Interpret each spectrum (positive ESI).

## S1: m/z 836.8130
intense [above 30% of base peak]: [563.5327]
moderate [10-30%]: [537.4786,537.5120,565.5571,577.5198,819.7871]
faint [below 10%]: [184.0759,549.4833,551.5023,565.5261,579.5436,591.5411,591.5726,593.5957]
The ion is C53H106NO5+. Retention 11.0 min.

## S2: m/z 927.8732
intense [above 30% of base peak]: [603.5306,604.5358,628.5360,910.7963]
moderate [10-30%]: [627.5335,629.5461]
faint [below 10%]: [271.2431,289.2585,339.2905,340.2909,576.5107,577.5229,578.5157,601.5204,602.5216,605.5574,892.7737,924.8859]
Best ion formula, uncertain: C61H115O5+. Another ion of the same compound would help confirm this. Retention 10.9 min.

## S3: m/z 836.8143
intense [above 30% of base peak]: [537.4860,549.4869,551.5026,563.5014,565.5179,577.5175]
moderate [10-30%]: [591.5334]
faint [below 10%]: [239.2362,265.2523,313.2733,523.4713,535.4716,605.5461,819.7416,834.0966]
Best ion formula, uncertain: C53H106NO5+. Much of the strong signal is not assigned to this ion. Retention 10.4 min.

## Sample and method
Organism: Homo sapiens
Material: HuH-7_Lok liver cell line cells
Treatment: BSA-oleate
Medium: delipidated serum DMEM
Genotype: PPP1R3B knockdown (shRNA)
Strain: HuH-7_Lok
Dose: 200 µM oleate for 24 h
Data set: Metabolomics Workbench ST000679 - GNPS - Functional genomics study on Non Alcoholic fatty liver disease (NAFLD) - part II
